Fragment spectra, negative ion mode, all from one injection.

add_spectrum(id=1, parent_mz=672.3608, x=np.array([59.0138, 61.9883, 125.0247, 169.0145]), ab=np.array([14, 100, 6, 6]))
Ranked ion formulas (unconfirmed): C33H54NO13- 0.71. If C33H54NO13-: fragment formulas: 169.0145 C7H5O5-, 125.0247 C6H5O3-, 59.0138 C2H3O2-. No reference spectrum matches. Collision energy 27.5.

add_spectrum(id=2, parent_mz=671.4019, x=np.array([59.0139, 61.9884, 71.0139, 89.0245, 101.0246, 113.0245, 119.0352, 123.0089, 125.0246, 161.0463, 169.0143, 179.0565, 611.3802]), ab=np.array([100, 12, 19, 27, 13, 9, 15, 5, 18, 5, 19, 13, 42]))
Ion formula probably C35H59O12-. Estimated probability 0.51. Collision energy 27.5.
Peak formulas, by exact mass: 611.3802 C33H55O10- (loss of C2H4O2) | 179.0565 C6H11O6- | 169.0143 C7H5O5- | 161.0463 C6H9O5- | 125.0246 C6H5O3- | 119.0352 C4H7O4- | 113.0245 C5H5O3- | 101.0246 C4H5O3- | 89.0245 C3H5O3- | 71.0139 C3H3O2- | 59.0139 C2H3O2-

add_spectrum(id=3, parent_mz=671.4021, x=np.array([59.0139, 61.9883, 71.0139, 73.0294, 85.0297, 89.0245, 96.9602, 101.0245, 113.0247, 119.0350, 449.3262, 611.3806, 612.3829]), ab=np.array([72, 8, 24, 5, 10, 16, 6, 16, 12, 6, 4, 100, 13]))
Ion formula probably C35H59O12-. Estimated probability 0.51. Collision energy 27.5.
Peak formulas, by exact mass: 611.3806 C33H55O10- (loss of C2H4O2) | 449.3262 C27H45O5- | 119.0350 C4H7O4- | 113.0247 C5H5O3- | 101.0245 C4H5O3- | 89.0245 C3H5O3- | 85.0297 C4H5O2- | 73.0294 C3H5O2- | 71.0139 C3H3O2- | 59.0139 C2H3O2-

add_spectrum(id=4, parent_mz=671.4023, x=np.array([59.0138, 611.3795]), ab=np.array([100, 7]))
Ion formula probably C35H59O12-. Estimated probability 0.51. Collision energy 27.5.
Peak formulas, by exact mass: 611.3795 C33H55O10- (loss of C2H4O2) | 59.0138 C2H3O2-

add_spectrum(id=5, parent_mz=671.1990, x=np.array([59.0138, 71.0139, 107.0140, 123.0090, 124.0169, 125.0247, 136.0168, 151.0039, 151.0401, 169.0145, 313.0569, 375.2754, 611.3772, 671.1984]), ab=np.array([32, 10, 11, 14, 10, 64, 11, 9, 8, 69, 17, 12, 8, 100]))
[M-H]- of C33H36O15; a weak lead is COc1cc(C2OCC3C(c4ccc(OC5OC(COC(=O)c6cc(O)c(O)c(O)c6)C(O)C(O)C5O)c(OC)c4)OCC23)ccc1O or something close to it. Estimated probability 0.52. Collision energy 27.5.
Ranked candidates for C33H36O15 [M-H]-: COc1cc(C2OCC3C(c4ccc(OC5OC(COC(=O)c6cc(O)c(O)c(O)c6)C(O)C(O)C5O)c(OC)c4)OCC23)ccc1O 0.38 | other 0.62
Peak formulas, by exact mass: 671.1984 precursor | 313.0569 C13H13O9- | 169.0145 C7H5O5- | 151.0401 C8H7O3- | 136.0168 C7H4O3-• | 125.0247 C6H5O3- | 124.0169 C6H4O3-• | 71.0139 C3H3O2- | 59.0138 C2H3O2-

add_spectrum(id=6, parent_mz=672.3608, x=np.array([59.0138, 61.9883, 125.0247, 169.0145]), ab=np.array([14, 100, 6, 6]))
Ranked ion formulas (unconfirmed): C33H54NO13- 0.71. If C33H54NO13-: assigned ions: 169.0145 C7H5O5-, 125.0247 C6H5O3-, 59.0138 C2H3O2-. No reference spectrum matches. Collision energy 27.5.

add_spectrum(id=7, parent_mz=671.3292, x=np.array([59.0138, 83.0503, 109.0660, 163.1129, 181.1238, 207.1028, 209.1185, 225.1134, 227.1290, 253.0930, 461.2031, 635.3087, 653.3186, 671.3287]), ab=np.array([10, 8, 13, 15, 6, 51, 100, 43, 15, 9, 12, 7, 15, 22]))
Ion C33H51O14-, likely [M-H]- of C33H52O14; structure open. Estimated probability 0.81. Collision energy 27.5.
Peak formulas, by exact mass: 671.3287 precursor | 653.3186 C33H49O13- (loss of H2O) | 635.3087 C33H47O12- (loss of 2 H2O) | 461.2031 C21H33O11- | 253.0930 C9H17O8- | 227.1290 C12H19O4- | 225.1134 C12H17O4- | 209.1185 C12H17O3- | 207.1028 C12H15O3- | 181.1238 C11H17O2- | 163.1129 C11H15O- | 109.0660 C7H9O- | 83.0503 C5H7O- | 59.0138 C2H3O2-

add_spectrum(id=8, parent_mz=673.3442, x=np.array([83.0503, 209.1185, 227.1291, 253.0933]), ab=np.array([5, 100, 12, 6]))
Likely the lipid MGDG 24:4;O4 (C33H54O14, [M-H]-). Estimated probability 0.75. Collision energy 27.5.
Peak formulas, by exact mass: 253.0933 C9H17O8- | 227.1291 C12H19O4- | 209.1185 C12H17O3- | 83.0503 C5H7O-

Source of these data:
Study organism: Stachyurus yunnanensis
MS platform: Q Exactive
Title: Reference metabolome of Stachyurus yunnanensis, several tissues, redundant spectra removed
